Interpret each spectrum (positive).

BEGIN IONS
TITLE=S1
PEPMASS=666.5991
631.567 999 C41H75O4+ loss of H2O + NH3
649.442 381
367.324 159
649.571 140
341.304 130 C21H41O3+
551.503 127 C35H67O4+
339.290 121 C21H39O3+
311.294 113 C20H39O2+
365.311 109
369.334 107
END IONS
Likely formula C41H76O5 ([M+NH4]+, ion C41H80NO5+). This scan alone may not settle the call. RT 8.5 min.

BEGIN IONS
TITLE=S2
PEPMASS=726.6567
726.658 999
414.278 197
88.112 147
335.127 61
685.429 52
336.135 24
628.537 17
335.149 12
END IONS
Best ion formula, uncertain: C44H88NO6+. This scan alone may not settle the call. RT 8.7 min.

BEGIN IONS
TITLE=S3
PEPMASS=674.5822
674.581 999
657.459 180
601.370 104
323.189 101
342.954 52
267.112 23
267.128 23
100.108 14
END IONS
Composition C41H81KNO3+; not identified further. Another ion of the same compound would help confirm this. RT 8.7 min.

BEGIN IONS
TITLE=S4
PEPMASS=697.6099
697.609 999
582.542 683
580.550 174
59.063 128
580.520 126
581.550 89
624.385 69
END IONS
Best ion formula, uncertain: C41H81N2O6+. Another ion of the same compound would help confirm this. RT 8.7 min.

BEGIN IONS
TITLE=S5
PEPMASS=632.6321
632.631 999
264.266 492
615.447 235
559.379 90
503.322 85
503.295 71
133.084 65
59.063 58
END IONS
Best ion formula, uncertain: C42H82NO2+. RT 9.0 min.

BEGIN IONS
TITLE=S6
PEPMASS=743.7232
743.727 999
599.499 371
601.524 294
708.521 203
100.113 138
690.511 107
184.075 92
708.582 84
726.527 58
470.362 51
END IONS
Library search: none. No confident formula. Fragments with one fitting formula: 100.113 C6H14N+. RT 9.1 min.

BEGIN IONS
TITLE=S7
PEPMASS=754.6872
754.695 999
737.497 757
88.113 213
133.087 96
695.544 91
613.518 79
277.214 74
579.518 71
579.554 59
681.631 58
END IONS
Best ion formula, uncertain: C46H92NO6+. This scan alone may not settle the call. RT 9.1 min.

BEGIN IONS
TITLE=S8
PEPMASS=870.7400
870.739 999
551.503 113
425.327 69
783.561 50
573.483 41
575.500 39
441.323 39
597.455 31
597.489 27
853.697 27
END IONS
Best ion formula, uncertain: C55H98NO6+. RT 9.9 min.

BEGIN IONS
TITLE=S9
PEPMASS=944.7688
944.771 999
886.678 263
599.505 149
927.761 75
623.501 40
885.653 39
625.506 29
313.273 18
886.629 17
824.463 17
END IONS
Composition C61H102NO6+; not identified further. RT 10.0 min.

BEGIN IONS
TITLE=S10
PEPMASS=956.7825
939.764 999 C59H103O8+ loss of NH3
956.769 907
956.794 548 precursor
939.806 255
100.112 137
601.532 110
575.522 86 C41H67O+
939.594 82
291.233 56 C19H31O2+
813.674 51
END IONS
Best ion formula, uncertain: C59H106NO8+. RT 10.2 min.

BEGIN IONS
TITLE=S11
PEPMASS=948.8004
948.799 999 precursor
603.533 261 C39H71O4+
649.515 114
601.516 65
931.766 53
651.531 22
311.238 14 C22H31O+
647.498 13
339.287 12
866.724 6
END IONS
Composition C61H106NO6+; not identified further. This scan alone may not settle the call. RT 10.3 min.

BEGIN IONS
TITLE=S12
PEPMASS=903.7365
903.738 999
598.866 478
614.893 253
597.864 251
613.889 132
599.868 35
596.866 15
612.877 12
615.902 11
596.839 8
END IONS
Best ion formula, uncertain: C57H100NaO6+. RT 10.3 min.

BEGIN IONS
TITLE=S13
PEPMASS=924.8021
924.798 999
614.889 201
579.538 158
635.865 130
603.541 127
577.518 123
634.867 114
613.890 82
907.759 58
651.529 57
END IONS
Composition C59H106NO6+; not identified further. RT 10.4 min.

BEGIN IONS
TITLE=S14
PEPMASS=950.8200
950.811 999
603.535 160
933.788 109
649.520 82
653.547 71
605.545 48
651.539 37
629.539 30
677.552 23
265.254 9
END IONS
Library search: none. No confident formula. RT 10.4 min.

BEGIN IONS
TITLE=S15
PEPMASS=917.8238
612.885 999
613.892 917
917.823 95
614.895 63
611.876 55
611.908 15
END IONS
Composition C57H109N2O6+; not identified further. Another ion of the same compound would help confirm this. Some main peaks are unassigned, so the spectrum may be mixed. RT 10.7 min.

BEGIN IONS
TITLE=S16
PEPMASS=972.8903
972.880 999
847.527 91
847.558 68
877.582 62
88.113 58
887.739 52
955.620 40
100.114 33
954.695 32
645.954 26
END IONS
Best ion formula, uncertain: C62H118NO6+. This scan alone may not settle the call. RT 10.7 min.

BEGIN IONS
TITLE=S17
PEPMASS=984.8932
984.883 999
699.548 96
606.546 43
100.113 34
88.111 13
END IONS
Best ion formula, uncertain: C63H118NO6+. RT 10.7 min.

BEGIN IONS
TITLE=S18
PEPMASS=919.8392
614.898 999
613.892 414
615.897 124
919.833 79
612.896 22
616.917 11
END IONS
Composition C57H111N2O6+; not identified further. Another ion of the same compound would help confirm this. Some main peaks are unassigned, so the spectrum may be mixed. RT 10.8 min.

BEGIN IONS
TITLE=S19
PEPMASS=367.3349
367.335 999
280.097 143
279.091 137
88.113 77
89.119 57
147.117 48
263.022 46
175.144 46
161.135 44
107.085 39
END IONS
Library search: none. No confident formula. Fragments with one fitting formula: 147.117 C11H15+, 107.085 C8H11+, 88.113 C5H14N+. RT 10.9 min.

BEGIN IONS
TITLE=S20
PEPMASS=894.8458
894.847 999 precursor
607.565 692 C39H75O4+
579.533 325 C37H71O4+
807.555 7
END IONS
Likely formula C56H108O6 ([M+NH4]+, ion C56H112NO6+). Likely class: Glycerolipids. RT 11.2 min.

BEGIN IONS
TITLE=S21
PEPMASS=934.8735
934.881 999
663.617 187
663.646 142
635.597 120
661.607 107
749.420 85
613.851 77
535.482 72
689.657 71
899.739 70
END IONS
Best ion formula, uncertain: C59H116NO6+. RT 11.3 min.

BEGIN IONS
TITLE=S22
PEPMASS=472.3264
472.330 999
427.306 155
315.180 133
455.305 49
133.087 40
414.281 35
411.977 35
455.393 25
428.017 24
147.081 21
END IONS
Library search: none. No confident formula. Precursor loses CH3NO to 427.306. Fragments with one fitting formula: 133.087 C6H13O3+. Commonly read as 133.087 (polyethylene glycol unit), though other structures fit. RT 11.5 min.

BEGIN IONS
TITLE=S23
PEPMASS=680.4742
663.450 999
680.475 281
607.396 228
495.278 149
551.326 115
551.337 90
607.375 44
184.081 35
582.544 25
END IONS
Best ion formula, uncertain: C42H67NO4P+. This scan alone may not settle the call. RT 14.5 min.

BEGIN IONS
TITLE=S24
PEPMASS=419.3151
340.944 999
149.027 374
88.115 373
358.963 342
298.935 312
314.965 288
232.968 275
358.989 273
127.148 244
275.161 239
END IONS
Best ion formula, uncertain: C26H43O4+. The call may need more than this one scan. RT 14.8 min.

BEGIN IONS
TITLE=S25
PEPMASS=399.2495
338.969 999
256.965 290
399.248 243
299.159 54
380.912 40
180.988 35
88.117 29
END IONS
Best ion formula, uncertain: C18H40O7P+. Some main peaks are unassigned, so the spectrum may be mixed. RT 14.9 min.

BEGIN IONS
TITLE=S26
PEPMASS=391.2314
149.023 999 C8H5O3+
167.033 226 C8H7O4+
279.159 186 C16H23O4+
261.149 70 C16H21O3+
113.133 36
71.087 29
121.030 16
57.073 10
END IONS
Best ion formula, uncertain: C19H35O8+. The call may need more than this one scan. RT 15.0 min.

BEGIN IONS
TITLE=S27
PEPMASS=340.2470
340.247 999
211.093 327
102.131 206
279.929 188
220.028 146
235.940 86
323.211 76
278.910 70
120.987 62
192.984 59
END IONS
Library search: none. No confident formula. RT 15.2 min.

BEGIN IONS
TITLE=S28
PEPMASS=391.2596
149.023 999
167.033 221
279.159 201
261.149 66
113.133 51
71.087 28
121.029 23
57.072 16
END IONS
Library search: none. Ranked ion formulas (unconfirmed): C22H35N2O4+ (90% of fragment height). Fragments with one fitting formula: 113.133 C8H17+. RT 15.6 min.

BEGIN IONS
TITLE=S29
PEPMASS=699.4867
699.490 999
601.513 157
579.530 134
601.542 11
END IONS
Best ion formula, uncertain: C37H73NaO8P+. RT 16.8 min.

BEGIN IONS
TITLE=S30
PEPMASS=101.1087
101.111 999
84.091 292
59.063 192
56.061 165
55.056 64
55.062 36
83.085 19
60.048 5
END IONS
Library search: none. No confident formula. Precursor loses C3H6 to 59.063. RT 17.9 min.

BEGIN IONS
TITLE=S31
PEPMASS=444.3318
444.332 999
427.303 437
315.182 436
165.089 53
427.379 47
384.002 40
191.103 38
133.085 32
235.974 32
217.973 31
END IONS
Composition C24H46NO6+; not identified further. This scan alone may not settle the call. RT 18.0 min.

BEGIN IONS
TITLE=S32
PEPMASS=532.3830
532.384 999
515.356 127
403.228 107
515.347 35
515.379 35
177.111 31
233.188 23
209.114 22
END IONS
Best ion formula, uncertain: C28H54NO8+. The call may need more than this one scan. RT 18.0 min.

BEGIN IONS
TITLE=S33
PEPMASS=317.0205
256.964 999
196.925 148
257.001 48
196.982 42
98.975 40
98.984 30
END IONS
Reads as inorganic or metal-containing ion. RT 18.1 min.

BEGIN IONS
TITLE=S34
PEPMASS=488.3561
488.360 999 precursor
471.334 385 C26H47O7+ loss of NH3
359.201 164
133.094 22
END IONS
Likely CC(C)(C)CC(C)(C)c1ccc(OCCOCCOCCOCCOCCOCCO)cc1 (C26H46O7, [M+NH4]+). This scan alone may not settle the call. RT 18.2 min.
Ranked candidates for C26H46O7 [M+NH4]+: CC(C)(C)CC(C)(C)c1ccc(OCCOCCOCCOCCOCCOCCO)cc1 73%; something else 27%

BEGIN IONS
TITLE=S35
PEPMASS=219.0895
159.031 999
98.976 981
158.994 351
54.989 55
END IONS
Reads as metal adduct ion. RT 18.3 min.

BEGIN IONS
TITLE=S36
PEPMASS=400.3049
383.280 999 C22H39O5+ loss of NH3
400.308 900 precursor
271.154 667 C14H23O5+
339.969 354
88.113 276
89.062 121
256.965 91
340.009 83
338.964 73
257.971 70
END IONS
Tentatively Triton X-45(n=4), CC(C)(C)CC(C)(C)c1ccc(OCCOCCOCCOCCO)cc1 (C22H38O5, [M+NH4]+). This scan alone may not settle the call. RT 18.5 min.
Ranked candidates for C22H38O5 [M+NH4]+: Triton X-45(n=4), CC(C)(C)CC(C)(C)c1ccc(OCCOCCOCCOCCO)cc1 57%; something else 43%

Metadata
Source: Rattus norvegicus
Sample metadata: material: isolated skeletal muscle mitochondria (gastrocnemius); method: positive mode; strain: low capacity runner (LCR); treatment: rest (no exercise)
Project: Metabolomics Workbench ST000671 - GNPS - LCR/HCR rat mitochondrial study
Keywords: Metabolomics Workbench, ST000671, MS analysis
Repository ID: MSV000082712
